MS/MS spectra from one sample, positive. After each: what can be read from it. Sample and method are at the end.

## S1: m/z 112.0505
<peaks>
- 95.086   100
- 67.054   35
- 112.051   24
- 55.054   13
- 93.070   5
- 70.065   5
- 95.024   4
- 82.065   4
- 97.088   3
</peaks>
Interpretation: Composition C4H6N3O+; not identified further. Some main peaks are unassigned, so the spectrum may be mixed. The spectrum may be mixed. tR 349 s. Collision energy 57.

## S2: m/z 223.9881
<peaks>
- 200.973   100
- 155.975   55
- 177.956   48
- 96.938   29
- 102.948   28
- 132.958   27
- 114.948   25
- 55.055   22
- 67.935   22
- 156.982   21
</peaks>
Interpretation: Reads as inorganic or metal-containing ion. tR 355 s. Collision energy 57.

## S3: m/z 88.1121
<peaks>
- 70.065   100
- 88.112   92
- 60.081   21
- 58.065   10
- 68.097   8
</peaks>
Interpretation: C5H14N+; most likely C5H13N as [M+H]+. No structure assigned. The spectrum may be mixed. tR 340 s. Collision energy 57.

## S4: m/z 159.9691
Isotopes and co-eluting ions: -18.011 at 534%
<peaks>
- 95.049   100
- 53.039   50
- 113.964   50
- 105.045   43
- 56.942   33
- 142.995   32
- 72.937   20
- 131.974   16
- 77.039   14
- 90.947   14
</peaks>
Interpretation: Probably not a sample metabolite as such: iron adduct ion, FeC3H6NO3+. tR 346 s. Collision energy 57.

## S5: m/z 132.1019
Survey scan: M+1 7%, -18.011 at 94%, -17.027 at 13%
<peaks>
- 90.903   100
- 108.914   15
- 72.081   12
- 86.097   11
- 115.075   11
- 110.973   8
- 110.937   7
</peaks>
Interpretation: C6H14NO2+; most likely C6H13NO2 as [M+H]+. No structure assigned. Some main peaks are unassigned, so the spectrum may be mixed. tR 324 s. Collision energy 57.

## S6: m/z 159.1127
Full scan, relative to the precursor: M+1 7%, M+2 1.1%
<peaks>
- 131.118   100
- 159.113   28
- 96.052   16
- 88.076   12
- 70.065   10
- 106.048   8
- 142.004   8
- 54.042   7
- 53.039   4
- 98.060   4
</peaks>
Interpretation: Likely 4-(2-hydroxyethyl)piperazine-1-carbaldehyde, O=CN1CCN(CCO)CC1 (C7H14N2O2, [M+H]+). Likely class: Diazinanes. tR 320 s. Collision energy 57.
Possible structures for C7H14N2O2 [M+H]+ (probability): 4-(2-hydroxyethyl)piperazine-1-carbaldehyde, O=CN1CCN(CCO)CC1, p=0.72; 1-(2-hydroxyethyl)-3-methylpiperazin-2-one, CC1NCCN(CCO)C1=O, p=0.06; none of these, p=0.22
Assigned peaks: m/z 70.065 C4H8N+ (C3H7NO2 lost); m/z 88.076 C4H10NO+ (C3H5NO lost); m/z 131.118 C6H15N2O+ (CO lost); m/z 159.113 C7H15N2O2+ precursor

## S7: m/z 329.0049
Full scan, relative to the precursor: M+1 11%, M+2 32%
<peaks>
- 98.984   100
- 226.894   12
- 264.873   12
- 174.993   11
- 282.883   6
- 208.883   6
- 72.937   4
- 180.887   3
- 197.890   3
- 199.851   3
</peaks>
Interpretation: Best ion formula, uncertain: C9H19Cl3O4P+. Likely class: Organic phosphoric acids and derivatives. What was isolated is the M+2 isotope of that ion. tR 353 s. Collision energy 57.

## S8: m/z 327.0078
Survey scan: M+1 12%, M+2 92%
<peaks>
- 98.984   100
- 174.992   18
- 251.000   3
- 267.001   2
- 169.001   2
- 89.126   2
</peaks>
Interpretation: Best ion formula, uncertain: C9H19Cl3O4P+. Likely class: Organic phosphoric acids and derivatives. tR 341 s. Collision energy 57.
Possible structures for C9H18Cl3O4P [M+H]+ (probability): Tris(1-chloro-2-propyl)phosphate, CC(CCl)OP(=O)(OC(C)CCl)OC(C)CCl, p=0.30; Tris(2-chloropropyl) phosphate, CC(Cl)COP(=O)(OCC(C)Cl)OCC(C)Cl, p=0.04; none of these, p=0.66

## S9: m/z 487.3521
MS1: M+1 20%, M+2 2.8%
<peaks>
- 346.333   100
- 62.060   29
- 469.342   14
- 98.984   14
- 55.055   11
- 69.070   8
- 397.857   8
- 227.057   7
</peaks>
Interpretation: Neutral losses: H2O to 469.342, C2H8NO4P to 346.333. Low-mass fragments fit 69.070 C5H9+, 62.060 C2H8NO+, 55.055 C4H7+. No confident formula. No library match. tR 344 s. Collision energy 57.

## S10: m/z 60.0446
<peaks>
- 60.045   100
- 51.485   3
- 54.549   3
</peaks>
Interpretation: Composition C2H6NO+; not identified further. May be an in-source fragment. The spectrum may be mixed. tR 364 s. Collision energy 57.

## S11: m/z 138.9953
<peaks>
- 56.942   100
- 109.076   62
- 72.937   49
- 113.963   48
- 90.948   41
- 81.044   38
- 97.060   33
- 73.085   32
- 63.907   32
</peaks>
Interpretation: Reads as inorganic or metal-containing ion. This scan alone may not settle the call. tR 321 s. Collision energy 57.

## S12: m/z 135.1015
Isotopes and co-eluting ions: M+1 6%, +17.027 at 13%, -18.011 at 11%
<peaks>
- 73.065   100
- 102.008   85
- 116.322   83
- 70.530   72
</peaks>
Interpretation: Composition C6H15O3+; not identified further. This scan alone may not settle the call. Some main peaks are unassigned, so the spectrum may be mixed. tR 325 s. Collision energy 57.

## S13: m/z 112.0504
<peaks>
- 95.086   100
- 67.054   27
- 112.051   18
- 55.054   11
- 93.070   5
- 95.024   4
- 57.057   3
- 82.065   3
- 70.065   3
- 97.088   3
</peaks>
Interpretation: Composition C4H6N3O+; not identified further. The spectrum may be mixed. tR 328 s. Collision energy 57.

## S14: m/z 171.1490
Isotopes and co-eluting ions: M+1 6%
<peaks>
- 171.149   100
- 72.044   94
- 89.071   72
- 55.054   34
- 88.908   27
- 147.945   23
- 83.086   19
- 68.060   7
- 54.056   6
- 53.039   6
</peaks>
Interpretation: Likely 3-Cyclohexyl-1,1-dimethylurea, CN(C)C(=O)NC1CCCCC1 (C9H18N2O, [M+H]+). tR 329 s. Collision energy 57.
Possible structures for C9H18N2O [M+H]+ (probability): 3-Cyclohexyl-1,1-dimethylurea, CN(C)C(=O)NC1CCCCC1, p=0.71; none of these, p=0.29
Assigned peaks: m/z 53.039 C4H5+ (C5H14N2O lost); m/z 55.054 C4H7+ (C5H12N2O lost); m/z 72.044 C3H6NO+ (C6H13N lost); m/z 83.086 C6H11+ (C3H8N2O lost); m/z 89.071 C3H9N2O+ (C6H10 lost); m/z 171.149 C9H19N2O+ precursor

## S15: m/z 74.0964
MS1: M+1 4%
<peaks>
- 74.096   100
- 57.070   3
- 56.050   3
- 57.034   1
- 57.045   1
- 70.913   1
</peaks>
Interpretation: Composition C4H12N+; not identified further. May be an in-source fragment. tR 360 s. Collision energy 57.

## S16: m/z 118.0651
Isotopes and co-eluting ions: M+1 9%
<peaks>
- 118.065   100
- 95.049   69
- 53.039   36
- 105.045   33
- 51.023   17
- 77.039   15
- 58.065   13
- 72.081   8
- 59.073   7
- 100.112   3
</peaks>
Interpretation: Composition C8H8N+; not identified further. tR 324 s. Collision energy 57.

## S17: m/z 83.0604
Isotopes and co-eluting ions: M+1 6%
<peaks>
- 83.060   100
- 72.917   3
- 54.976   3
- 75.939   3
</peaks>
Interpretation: Best ion formula, uncertain: C4H7N2+. tR 363 s. Collision energy 57.

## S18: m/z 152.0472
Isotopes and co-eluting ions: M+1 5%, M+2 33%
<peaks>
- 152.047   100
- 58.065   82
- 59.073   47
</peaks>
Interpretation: [M+K]+ of C6H11NO; best candidate, uncertain: Caprolactam, OC1=NCCCCC1. This ion alone may not settle the call. tR 332 s. Collision energy 57.
Assigned peaks: m/z 58.065 C3H8N+ (C3H3KO lost); m/z 152.047 C6H11KNO+ precursor

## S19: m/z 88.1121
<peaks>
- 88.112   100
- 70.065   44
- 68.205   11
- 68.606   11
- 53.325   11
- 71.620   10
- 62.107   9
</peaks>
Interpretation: Composition C5H14N+; not identified further. This scan alone may not settle the call. The spectrum may be mixed. tR 365 s. Collision energy 57.

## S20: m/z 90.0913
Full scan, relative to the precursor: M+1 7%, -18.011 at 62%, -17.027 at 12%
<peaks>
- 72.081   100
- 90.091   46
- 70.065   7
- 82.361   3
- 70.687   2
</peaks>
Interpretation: Likely Dimethylethanolamine, CN(C)CCO (C4H11NO, [M+H]+). Likely class: Organonitrogen compounds. tR 338 s. Collision energy 57.
Possible structures for C4H11NO [M+H]+ (probability): Dimethylethanolamine, CN(C)CCO, p=0.77; none of these, p=0.23
Assigned peaks: m/z 72.081 C4H10N+ (H2O lost); m/z 90.091 C4H12NO+ precursor

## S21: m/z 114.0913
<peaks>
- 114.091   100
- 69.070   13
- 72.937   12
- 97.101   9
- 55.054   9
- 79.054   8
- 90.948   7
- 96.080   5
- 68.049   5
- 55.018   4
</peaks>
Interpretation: [M+H]+ of C6H11NO; best candidate, uncertain: Caprolactam, OC1=NCCCCC1. The spectrum may be mixed. tR 337 s. Collision energy 57.
Possible structures (probability): Caprolactam, OC1=NCCCCC1 as [M+H]+, p=0.68; Aminocaproic acid, NCCCCCC(=O)O as [M+H-H2O]+, p=0.04; none of these, p=0.28
Assigned peaks: m/z 55.018 C3H3O+ (C3H9N lost); m/z 55.054 C4H7+ (C2H5NO lost); m/z 68.049 C4H6N+ (C2H6O lost); m/z 69.070 C5H9+ (CH3NO lost); m/z 79.054 C6H7+ (H2O + NH3 lost); m/z 96.080 C6H10N+ (H2O lost); m/z 114.091 C6H12NO+ precursor

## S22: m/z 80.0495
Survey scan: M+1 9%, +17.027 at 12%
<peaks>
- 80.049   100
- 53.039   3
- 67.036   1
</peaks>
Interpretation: Composition C5H6N+; not identified further. May be an in-source fragment. tR 334 s. Collision energy 57.
Assigned peaks: m/z 53.039 C4H5+ (HCN lost); m/z 80.049 C5H6N+ precursor

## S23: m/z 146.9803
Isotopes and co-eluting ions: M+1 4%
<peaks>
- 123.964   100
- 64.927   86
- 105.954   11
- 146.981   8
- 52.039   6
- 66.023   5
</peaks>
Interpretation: Reads as inorganic or metal-containing ion. tR 360 s. Collision energy 57.

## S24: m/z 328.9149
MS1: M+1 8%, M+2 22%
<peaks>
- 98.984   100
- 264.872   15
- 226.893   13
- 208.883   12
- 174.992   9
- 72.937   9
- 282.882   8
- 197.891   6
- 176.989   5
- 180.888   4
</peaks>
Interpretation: Reads as inorganic or metal-containing ion. tR 333 s. Collision energy 57.

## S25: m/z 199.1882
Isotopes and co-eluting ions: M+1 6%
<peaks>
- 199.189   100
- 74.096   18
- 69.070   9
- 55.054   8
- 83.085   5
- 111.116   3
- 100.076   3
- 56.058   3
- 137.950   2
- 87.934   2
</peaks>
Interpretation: [M+H]+ of C12H23NO; best candidate, uncertain: Azacyclotridecan-2-one, O=C1CCCCCCCCCCCN1. What was isolated is the M+1 isotope of that ion. tR 334 s. Collision energy 57.

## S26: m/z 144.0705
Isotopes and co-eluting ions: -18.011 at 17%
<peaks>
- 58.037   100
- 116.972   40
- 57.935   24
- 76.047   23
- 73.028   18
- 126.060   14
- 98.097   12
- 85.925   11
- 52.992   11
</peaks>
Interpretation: Neutral losses: H2O to 126.060. Low-mass fragments fit 98.097 C6H12N+. No confident formula. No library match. tR 346 s. Collision energy 57.

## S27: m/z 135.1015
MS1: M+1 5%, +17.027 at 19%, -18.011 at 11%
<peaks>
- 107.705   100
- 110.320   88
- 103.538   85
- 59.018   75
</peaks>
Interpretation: Composition C6H15O3+; not identified further. This scan alone may not settle the call. Some main peaks are unassigned, so the spectrum may be mixed. tR 361 s. Collision energy 57.

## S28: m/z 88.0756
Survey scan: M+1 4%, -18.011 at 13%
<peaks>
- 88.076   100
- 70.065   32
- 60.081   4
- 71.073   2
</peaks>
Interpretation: C4H10NO+; most likely C4H9NO as [M+H]+. No structure assigned. tR 341 s. Collision energy 57.
Possible structures for C4H9NO [M+H]+ (probability): 2-(1-Aziridinyl)ethanol, OCCN1CC1, p=0.14; 3-aminobut-3-en-2-ol, C=C(N)C(C)O, p=0.03; 2-(methylamino)prop-2-en-1-ol, C=C(CO)NC, p=0.03; none of these, p=0.80
Assigned peaks: m/z 60.081 C3H10N+ (CO lost); m/z 70.065 C4H8N+ (H2O lost); m/z 88.076 C4H10NO+ precursor

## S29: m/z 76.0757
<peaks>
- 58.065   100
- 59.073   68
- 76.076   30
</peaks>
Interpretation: [M+H]+ of C3H9NO; a weak lead is Trimethylamine N-oxide, C[N+](C)(C)[O-] or something close to it. Likely class: Organonitrogen compounds. tR 330 s. Collision energy 57.
Possible structures for C3H9NO [M+H]+ (probability): Trimethylamine N-oxide, C[N+](C)(C)[O-], p=0.47; N-methylethanamine oxide, CC[NH+](C)[O-], p=0.03; none of these, p=0.50
Assigned peaks: m/z 58.065 C3H8N+ (H2O lost); m/z 76.076 C3H10NO+ precursor

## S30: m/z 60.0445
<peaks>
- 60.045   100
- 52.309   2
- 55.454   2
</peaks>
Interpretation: Composition C2H6NO+; not identified further. May be an in-source fragment. The spectrum may be mixed. tR 355 s. Collision energy 57.

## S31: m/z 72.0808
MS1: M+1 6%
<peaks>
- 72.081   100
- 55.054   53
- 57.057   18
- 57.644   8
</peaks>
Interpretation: C4H10N+; most likely C4H9N as [M+H]+. No structure assigned. tR 364 s. Collision energy 57.
Possible structures (probability): Pyrrolidine, C1CCNC1 as [M+H]+, p=0.25; 1-amino-2-methylpropan-2-ol, CC(C)(O)CN as [M+H-H2O]+, p=0.05; none of these, p=0.70
Assigned peaks: m/z 55.054 C4H7+ (NH3 lost); m/z 72.081 C4H10N+ precursor

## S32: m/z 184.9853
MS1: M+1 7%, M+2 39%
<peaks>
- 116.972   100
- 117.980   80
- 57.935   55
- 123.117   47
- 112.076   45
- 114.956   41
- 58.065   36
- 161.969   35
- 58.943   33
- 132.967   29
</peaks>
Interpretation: Reads as inorganic or metal-containing ion. tR 342 s. Collision energy 57.

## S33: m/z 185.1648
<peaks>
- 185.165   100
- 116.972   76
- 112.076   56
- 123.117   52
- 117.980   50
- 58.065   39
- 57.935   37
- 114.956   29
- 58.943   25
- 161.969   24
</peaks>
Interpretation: Composition C10H21N2O+; not identified further. Some main peaks are unassigned, so the spectrum may be mixed. The spectrum may be mixed. tR 345 s. Collision energy 57.

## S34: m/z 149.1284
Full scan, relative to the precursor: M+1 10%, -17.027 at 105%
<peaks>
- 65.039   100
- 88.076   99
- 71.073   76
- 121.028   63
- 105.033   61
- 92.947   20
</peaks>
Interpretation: Best ion formula, uncertain: C6H17N2O2+. tR 337 s. Collision energy 57.
Possible structures for C6H16N2O2 [M+H]+ (probability): ethylene glycol bis(2-aminoethyl) ether, NCCOCCOCCN, p=0.22; none of these, p=0.78
Assigned peaks: m/z 65.039 C5H5+ (CH12N2O2 lost); m/z 88.076 C4H10NO+ (C2H7NO lost)

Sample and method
Mass spectrometer: Thermo Q Exactive HF hybrid Orbitrap
Study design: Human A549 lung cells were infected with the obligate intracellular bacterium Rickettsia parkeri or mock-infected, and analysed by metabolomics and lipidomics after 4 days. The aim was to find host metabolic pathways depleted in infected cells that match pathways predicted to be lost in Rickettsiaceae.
This injection: run type: blank
Study: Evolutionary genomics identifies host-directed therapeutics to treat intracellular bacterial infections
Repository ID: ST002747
